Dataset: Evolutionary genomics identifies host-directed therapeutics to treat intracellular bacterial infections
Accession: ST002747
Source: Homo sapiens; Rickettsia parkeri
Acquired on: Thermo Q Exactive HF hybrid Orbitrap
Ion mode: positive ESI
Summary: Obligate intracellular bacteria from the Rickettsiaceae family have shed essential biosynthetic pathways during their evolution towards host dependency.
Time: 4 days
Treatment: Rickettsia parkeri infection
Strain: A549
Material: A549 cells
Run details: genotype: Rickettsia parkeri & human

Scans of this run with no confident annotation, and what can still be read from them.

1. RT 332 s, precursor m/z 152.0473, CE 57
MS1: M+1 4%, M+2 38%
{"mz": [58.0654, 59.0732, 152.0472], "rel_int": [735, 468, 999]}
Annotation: Tentatively Caprolactam, OC1=NCCCCC1 (C6H11NO, [M+K]+). Another ion of the same compound would help confirm this.
Peak formulas, by exact mass: m/z 58.0654 C3H8N+ | m/z 152.0472 C6H11KNO+ (precursor)

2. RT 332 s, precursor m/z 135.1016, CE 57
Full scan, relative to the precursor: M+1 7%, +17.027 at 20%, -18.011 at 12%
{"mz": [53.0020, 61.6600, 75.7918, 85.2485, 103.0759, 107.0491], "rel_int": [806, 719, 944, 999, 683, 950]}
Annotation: C6H15O3+; most likely C6H14O3 as [M+H]+. No structure assigned. Much of the strong signal is not assigned to this ion.

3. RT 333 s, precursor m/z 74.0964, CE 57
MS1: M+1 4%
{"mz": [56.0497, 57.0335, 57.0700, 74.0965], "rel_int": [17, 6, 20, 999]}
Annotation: Ion formula C4H12N+; adduct and structure open. Possibly formed in the source.

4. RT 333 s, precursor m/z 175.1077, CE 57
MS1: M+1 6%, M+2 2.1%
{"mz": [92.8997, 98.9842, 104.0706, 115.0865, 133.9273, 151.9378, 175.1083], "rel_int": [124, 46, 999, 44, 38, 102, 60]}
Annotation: [M+H]+ of C7H14N2O3; a weak lead is methyl (2S)-2-[[(2S)-2-aminopropanoyl]amino]propanoate, COC(=O)C(C)NC(=O)C(C)N or something close to it.
Peak formulas, by exact mass: m/z 104.0706 C4H10NO2+ | m/z 115.0865 C5H11N2O+ | m/z 175.1083 C7H15N2O3+ (precursor)
Possible structures for C7H14N2O3 [M+H]+ (probability): methyl (2S)-2-[[(2S)-2-aminopropanoyl]amino]propanoate, COC(=O)C(C)NC(=O)C(C)N (70%) | something else (30%)

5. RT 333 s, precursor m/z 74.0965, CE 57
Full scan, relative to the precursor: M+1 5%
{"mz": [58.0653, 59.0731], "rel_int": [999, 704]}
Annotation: Ion formula C4H12N+; adduct and structure open. Possibly formed in the source.
Peak formulas, by exact mass: m/z 58.0653 C3H8N+

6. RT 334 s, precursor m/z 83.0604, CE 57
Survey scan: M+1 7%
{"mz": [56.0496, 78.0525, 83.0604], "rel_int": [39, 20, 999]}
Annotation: Ion formula C4H7N2+; adduct and structure open. A better scan would help confirm this.
Peak formulas, by exact mass: m/z 56.0496 C3H6N+ | m/z 83.0604 C4H7N2+ (precursor)
Possible structures for C4H6N2 [M+H]+ (probability): Fomepizole, Cc1cn[nH]c1 (19%) | 1-Methylimidazole, Cn1ccnc1 (5%) | something else (76%)

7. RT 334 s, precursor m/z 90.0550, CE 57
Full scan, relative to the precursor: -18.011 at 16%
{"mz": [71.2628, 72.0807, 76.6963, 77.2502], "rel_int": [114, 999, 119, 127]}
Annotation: Ion formula C3H8NO2+; adduct and structure open. A better scan would help confirm this. Much of the strong signal is not assigned to this ion.

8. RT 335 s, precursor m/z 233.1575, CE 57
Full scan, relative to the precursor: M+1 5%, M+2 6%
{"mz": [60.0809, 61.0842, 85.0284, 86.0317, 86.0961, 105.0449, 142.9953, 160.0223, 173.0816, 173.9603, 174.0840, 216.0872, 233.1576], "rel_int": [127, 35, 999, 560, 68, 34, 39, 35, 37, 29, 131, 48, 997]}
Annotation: Ion formula C11H22NO4+; adduct and structure open. Class: Fatty Acyls. The selected precursor is its M+1 isotope peak.

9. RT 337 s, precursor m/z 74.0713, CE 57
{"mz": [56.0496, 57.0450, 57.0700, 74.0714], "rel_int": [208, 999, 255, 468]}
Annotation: C2H8N3+; most likely C2H7N3 as [M+H]+. No structure assigned. The spectrum may be mixed.
Peak formulas, by exact mass: m/z 57.0450 C2H5N2+ | m/z 74.0714 C2H8N3+ (precursor)

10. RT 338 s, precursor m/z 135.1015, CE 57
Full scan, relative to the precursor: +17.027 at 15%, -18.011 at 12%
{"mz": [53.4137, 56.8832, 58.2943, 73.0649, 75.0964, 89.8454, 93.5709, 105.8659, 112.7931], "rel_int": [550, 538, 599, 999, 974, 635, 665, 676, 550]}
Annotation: C6H15O3+; most likely C6H14O3 as [M+H]+. No structure assigned. Much of the strong signal is not assigned to this ion.

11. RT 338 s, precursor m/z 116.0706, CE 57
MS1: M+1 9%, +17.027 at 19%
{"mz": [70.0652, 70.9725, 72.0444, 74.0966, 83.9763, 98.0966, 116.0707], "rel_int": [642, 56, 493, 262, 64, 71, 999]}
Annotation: Likely Proline, O=C(O)C1CCCN1 (C5H9NO2, [M+H]+). Class: Carboxylic acids and derivatives.
Peak formulas, by exact mass: m/z 70.0652 C4H8N+ pyrrolinium (proline/pyrrolidine immonium) | m/z 72.0444 C3H6NO+ | m/z 116.0707 C5H10NO2+ (precursor)
Possible structures for C5H9NO2 [M+H]+ (probability): Proline, O=C(O)C1CCCN1 (73%) | something else (27%)

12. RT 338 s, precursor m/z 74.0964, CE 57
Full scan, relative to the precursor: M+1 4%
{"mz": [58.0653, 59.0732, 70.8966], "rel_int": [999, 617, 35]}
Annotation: Ion formula C4H12N+; adduct and structure open. Possibly formed in the source.
Peak formulas, by exact mass: m/z 58.0653 C3H8N+

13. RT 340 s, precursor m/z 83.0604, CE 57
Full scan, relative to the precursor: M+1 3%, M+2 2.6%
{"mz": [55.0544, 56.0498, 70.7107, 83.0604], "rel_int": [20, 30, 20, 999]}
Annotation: C4H7N2+; most likely C4H6N2 as [M+H]+. No structure assigned.

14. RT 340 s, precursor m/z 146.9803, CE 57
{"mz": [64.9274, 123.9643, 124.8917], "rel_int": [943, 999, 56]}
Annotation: Reads as inorganic or metal-containing ion. A better scan would help confirm this.

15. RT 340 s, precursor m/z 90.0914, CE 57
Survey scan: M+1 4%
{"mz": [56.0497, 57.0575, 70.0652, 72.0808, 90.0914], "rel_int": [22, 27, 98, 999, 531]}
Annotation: Likely Dimethylethanolamine, CN(C)CCO (C4H11NO, [M+H]+). Class: Organonitrogen compounds.
Peak formulas, by exact mass: m/z 72.0808 C4H10N+ | m/z 90.0914 C4H12NO+ (precursor)
Possible structures for C4H11NO [M+H]+ (probability): Dimethylethanolamine, CN(C)CCO (77%) | something else (23%)

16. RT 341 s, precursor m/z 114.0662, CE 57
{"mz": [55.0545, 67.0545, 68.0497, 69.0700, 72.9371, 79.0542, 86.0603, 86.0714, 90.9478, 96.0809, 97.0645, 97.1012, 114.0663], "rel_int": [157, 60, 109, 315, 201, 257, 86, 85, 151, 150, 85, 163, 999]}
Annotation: Ion formula C4H8N3O+; adduct and structure open. The spectrum may be mixed.

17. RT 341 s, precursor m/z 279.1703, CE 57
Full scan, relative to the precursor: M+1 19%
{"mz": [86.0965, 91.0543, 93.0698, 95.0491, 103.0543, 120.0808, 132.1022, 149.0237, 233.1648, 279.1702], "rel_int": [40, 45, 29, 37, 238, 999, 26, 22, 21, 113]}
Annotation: [M+H]+ of C15H22N2O3; a weak lead is 2-[[(2S)-2-amino-3-phenylpropanoyl]amino]hexanoic acid, CCCCC(NC(=O)C(N)Cc1ccccc1)C(=O)O or something close to it.
Peak formulas, by exact mass: m/z 86.0965 C5H12N+ | m/z 91.0543 C7H7+ | m/z 103.0543 C8H7+ | m/z 120.0808 C8H10N+ | m/z 279.1702 C15H23N2O3+ (precursor)

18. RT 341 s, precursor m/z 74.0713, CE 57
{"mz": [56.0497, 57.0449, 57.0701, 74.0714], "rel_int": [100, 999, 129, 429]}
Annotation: C2H8N3+; most likely C2H7N3 as [M+H]+. No structure assigned. The spectrum may be mixed.
Peak formulas, by exact mass: m/z 57.0449 C2H5N2+ | m/z 74.0714 C2H8N3+ (precursor)

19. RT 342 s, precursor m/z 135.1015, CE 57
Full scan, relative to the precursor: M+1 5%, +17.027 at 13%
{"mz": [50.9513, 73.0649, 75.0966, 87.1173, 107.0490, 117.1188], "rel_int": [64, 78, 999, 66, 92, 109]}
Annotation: C6H15O3+; most likely C6H14O3 as [M+H]+. No structure assigned. Much of the strong signal is not assigned to this ion.

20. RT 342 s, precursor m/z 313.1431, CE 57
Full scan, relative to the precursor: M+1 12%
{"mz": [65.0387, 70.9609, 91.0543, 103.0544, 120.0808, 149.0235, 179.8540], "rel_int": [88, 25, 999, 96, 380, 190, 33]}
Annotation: Low-mass fragments fit 120.0808 C8H10N+, 103.0544 C8H7+, 91.0543 C7H7+, 65.0387 C5H5+. No formula scored well. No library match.

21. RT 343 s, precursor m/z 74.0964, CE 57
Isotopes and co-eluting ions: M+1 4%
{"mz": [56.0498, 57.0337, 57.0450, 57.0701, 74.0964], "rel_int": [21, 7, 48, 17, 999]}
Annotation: Ion formula C4H12N+; adduct and structure open. Possibly formed in the source.

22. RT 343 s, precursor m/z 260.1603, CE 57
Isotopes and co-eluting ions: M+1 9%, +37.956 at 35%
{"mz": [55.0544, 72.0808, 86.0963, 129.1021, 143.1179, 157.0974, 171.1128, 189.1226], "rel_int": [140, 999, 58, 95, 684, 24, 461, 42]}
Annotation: [M+H]+ of C11H21N3O4; a weak lead is Val-Ala-Ala, CC(NC(=O)C(C)NC(=O)C(N)C(C)C)C(=O)O or something close to it.
Peak formulas, by exact mass: m/z 55.0544 C4H7+ | m/z 72.0808 C4H10N+ | m/z 86.0963 C5H12N+ | m/z 129.1021 C6H13N2O+ | m/z 143.1179 C7H15N2O+ | m/z 171.1128 C8H15N2O2+ | m/z 189.1226 C8H17N2O3+
Possible structures for C11H21N3O4 [M+H]+ (probability): Val-Ala-Ala, CC(NC(=O)C(C)NC(=O)C(N)C(C)C)C(=O)O (70%) | something else (30%)

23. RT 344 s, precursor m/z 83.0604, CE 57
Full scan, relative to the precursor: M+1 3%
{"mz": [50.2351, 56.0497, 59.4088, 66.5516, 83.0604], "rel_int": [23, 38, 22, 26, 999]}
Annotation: Ion formula C4H7N2+; adduct and structure open. A better scan would help confirm this.

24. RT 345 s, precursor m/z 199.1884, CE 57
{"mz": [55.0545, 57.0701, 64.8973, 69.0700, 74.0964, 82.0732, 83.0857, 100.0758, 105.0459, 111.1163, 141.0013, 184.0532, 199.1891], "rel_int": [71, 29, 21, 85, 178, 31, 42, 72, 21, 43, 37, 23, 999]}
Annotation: Tentatively Azacyclotridecan-2-one, O=C1CCCCCCCCCCCN1 (C12H23NO, [M+H]+). The selected precursor is its M+1 isotope peak.

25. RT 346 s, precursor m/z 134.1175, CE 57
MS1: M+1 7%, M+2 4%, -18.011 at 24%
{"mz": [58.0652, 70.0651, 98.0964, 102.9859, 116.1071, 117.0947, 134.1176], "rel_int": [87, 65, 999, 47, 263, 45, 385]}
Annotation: Likely Diisopropanolamine, CC(O)CNCC(C)O (C6H15NO2, [M+H]+).
Peak formulas, by exact mass: m/z 58.0652 C3H8N+ | m/z 70.0651 C4H8N+ | m/z 98.0964 C6H12N+ | m/z 116.1071 C6H14NO+ | m/z 134.1176 C6H16NO2+ (precursor)
Possible structures for C6H15NO2 [M+H]+ (probability): Diisopropanolamine, CC(O)CNCC(C)O (89%) | something else (11%)

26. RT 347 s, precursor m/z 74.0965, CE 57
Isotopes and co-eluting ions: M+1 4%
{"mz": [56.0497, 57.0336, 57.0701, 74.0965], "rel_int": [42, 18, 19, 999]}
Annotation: Tentative composition C4H12N+. Possibly formed in the source.

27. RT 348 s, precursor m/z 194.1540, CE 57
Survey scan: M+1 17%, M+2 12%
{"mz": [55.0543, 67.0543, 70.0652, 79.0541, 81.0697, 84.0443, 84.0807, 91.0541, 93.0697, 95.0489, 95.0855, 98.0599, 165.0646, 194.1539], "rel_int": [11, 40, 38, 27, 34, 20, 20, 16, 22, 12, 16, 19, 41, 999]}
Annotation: C12H20NO+; most likely C12H19NO as [M+H]+. No structure assigned.
Peak formulas, by exact mass: m/z 55.0543 C4H7+ | m/z 67.0543 C5H7+ | m/z 70.0652 C4H8N+ | m/z 79.0541 C6H7+ | m/z 81.0697 C6H9+ | m/z 84.0443 C4H6NO+ | m/z 84.0807 C5H10N+ | m/z 91.0541 C7H7+ | m/z 93.0697 C7H9+ | m/z 95.0489 C6H7O+ | m/z 95.0855 C7H11+ | m/z 98.0599 C5H8NO+ | m/z 194.1539 C12H20NO+ (precursor)
Possible structures for C12H19NO [M+H]+ (probability): 1-azatricyclo[7.3.1.05,13]tridecan-2-one, O=C1CCC2CCCC3CCCN1C32 (15%) | 4-methyl-9-azatricyclo[7.3.0.03,5]dodecan-8-one, CC1C2CCC(=O)N3CCCC3CC12 (6%) | C=CCC1CCCC(=O)N2CCCC12 (5%) | something else (74%)

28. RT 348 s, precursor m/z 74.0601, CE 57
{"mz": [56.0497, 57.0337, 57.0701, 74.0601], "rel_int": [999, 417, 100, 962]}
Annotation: C3H8NO+; most likely C3H7NO as [M+H]+. No structure assigned. The spectrum may be mixed.
Peak formulas, by exact mass: m/z 56.0497 C3H6N+ | m/z 57.0337 C3H5O+ | m/z 74.0601 C3H8NO+ (precursor)
Possible structures for C3H7NO [M+H]+ (probability): Aminoacetone, CC(=O)CN (32%) | something else (68%)

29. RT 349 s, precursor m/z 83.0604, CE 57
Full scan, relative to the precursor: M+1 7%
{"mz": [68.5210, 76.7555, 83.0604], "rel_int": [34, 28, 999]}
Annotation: Ion formula C4H7N2+; adduct and structure open. A better scan would help confirm this.
